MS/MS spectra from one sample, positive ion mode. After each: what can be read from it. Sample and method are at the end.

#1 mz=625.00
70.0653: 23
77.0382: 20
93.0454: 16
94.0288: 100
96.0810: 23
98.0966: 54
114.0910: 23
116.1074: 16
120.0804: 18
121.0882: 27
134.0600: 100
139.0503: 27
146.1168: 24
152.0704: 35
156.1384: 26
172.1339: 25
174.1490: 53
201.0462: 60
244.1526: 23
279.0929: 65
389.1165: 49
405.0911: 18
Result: Likely inorganic or metal-containing ion. A better scan would help confirm this. Confidence 0.78. Observed at 0.8 min.

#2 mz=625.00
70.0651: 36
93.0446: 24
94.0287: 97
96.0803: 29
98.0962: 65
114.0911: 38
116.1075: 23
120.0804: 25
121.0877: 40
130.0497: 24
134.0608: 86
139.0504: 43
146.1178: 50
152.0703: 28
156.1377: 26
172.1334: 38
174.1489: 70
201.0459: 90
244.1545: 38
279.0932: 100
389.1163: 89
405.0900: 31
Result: Likely inorganic or metal-containing ion. A better scan would help confirm this. Confidence 0.78. Observed at 0.8 min.

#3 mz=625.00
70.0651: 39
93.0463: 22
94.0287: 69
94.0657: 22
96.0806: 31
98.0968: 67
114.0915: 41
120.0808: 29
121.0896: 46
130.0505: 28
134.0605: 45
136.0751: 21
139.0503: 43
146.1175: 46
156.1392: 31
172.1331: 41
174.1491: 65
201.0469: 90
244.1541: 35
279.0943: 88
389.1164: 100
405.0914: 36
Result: Likely inorganic or metal-containing ion. A better scan would help confirm this. Confidence 0.78. Observed at 0.8 min.

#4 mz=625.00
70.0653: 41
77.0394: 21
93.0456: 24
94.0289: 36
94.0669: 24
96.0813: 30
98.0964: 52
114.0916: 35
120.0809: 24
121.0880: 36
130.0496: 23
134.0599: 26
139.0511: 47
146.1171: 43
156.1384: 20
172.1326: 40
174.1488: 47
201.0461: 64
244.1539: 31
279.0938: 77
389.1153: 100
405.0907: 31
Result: Likely inorganic or metal-containing ion. A better scan would help confirm this. Confidence 0.78. Observed at 0.8 min.

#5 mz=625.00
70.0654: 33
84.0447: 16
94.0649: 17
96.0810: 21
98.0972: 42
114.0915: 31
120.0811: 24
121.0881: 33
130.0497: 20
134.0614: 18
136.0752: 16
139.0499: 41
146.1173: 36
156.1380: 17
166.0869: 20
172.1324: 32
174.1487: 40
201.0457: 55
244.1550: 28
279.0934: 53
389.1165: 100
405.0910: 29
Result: Likely inorganic or metal-containing ion. A better scan would help confirm this. Confidence 0.78. Observed at 0.8 min.

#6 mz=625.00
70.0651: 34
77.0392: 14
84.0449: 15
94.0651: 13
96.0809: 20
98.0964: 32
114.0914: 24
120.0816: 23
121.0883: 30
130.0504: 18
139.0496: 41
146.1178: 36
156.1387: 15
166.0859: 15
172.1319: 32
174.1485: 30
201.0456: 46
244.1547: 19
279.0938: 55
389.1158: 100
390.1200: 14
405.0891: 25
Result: Likely inorganic or metal-containing ion. A better scan would help confirm this. Confidence 0.78. Observed at 0.8 min.

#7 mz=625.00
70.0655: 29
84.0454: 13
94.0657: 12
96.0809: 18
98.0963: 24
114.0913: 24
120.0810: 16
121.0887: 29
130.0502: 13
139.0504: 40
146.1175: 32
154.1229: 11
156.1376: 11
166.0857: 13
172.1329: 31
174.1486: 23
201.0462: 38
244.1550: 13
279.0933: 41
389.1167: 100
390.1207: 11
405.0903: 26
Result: Likely inorganic or metal-containing ion. A better scan would help confirm this. Confidence 0.78. Observed at 0.8 min.

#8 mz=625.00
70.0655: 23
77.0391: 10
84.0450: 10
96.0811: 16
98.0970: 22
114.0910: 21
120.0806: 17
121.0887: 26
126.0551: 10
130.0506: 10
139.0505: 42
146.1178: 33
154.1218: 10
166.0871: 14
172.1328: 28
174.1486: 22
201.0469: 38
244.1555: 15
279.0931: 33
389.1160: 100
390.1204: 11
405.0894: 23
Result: Likely inorganic or metal-containing ion. A better scan would help confirm this. Confidence 0.78. Observed at 0.8 min.

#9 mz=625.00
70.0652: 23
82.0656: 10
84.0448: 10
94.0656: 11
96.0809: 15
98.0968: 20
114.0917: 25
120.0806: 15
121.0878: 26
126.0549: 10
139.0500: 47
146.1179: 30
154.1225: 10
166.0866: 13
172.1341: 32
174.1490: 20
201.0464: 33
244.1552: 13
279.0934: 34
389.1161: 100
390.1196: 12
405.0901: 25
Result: Likely inorganic or metal-containing ion. A better scan would help confirm this. Confidence 0.78. Observed at 0.8 min.

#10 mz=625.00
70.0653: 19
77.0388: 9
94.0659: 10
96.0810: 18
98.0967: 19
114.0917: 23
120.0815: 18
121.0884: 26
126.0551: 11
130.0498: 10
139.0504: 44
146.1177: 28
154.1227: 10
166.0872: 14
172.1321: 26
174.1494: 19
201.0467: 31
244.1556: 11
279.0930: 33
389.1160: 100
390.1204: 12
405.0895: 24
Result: Likely inorganic or metal-containing ion. A better scan would help confirm this. Confidence 0.78. Observed at 0.8 min.

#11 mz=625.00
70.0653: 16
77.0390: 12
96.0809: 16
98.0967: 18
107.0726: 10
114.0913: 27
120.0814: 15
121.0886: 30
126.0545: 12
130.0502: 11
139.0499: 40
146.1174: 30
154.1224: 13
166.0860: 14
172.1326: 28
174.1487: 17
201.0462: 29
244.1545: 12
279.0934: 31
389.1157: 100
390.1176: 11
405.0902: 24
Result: Likely inorganic or metal-containing ion. A better scan would help confirm this. Confidence 0.78. Observed at 0.8 min.

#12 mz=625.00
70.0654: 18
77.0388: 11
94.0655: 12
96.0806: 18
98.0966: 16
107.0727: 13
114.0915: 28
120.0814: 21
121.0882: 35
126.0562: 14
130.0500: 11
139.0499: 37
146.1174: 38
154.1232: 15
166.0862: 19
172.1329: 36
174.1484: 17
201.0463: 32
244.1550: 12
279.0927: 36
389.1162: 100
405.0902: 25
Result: Likely inorganic or metal-containing ion. A better scan would help confirm this. Confidence 0.78. Observed at 0.8 min.

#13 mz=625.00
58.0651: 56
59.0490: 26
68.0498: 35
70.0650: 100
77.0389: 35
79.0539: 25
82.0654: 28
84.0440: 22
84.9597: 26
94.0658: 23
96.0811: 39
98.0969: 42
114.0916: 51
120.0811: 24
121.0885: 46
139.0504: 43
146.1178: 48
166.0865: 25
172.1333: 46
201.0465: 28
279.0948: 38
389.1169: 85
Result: Likely inorganic or metal-containing ion. A better scan would help confirm this. Confidence 0.78. Observed at 0.8 min.

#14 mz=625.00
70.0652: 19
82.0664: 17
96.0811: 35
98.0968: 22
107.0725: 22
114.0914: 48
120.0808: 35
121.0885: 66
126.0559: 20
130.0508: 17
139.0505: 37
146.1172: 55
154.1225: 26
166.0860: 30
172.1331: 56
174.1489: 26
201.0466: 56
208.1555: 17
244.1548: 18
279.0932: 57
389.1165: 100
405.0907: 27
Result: Likely inorganic or metal-containing ion. A better scan would help confirm this. Confidence 0.78. Observed at 0.8 min.

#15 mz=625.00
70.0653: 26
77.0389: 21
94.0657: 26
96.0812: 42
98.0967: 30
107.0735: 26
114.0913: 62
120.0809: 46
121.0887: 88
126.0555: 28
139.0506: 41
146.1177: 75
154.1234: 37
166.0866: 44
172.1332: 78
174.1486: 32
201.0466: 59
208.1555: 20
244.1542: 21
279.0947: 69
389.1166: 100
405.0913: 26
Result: Likely inorganic or metal-containing ion. A better scan would help confirm this. Confidence 0.78. Observed at 0.8 min.

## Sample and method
Source given for the study: cover crops
Study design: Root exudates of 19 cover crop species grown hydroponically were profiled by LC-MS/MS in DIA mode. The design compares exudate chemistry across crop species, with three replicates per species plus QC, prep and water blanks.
Setting: hydroponic
Material: root exudate
Method: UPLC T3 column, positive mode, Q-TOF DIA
Project: CoverCrop RootExudates LCMS/MS DIA
Tags: cover crops, root exudates
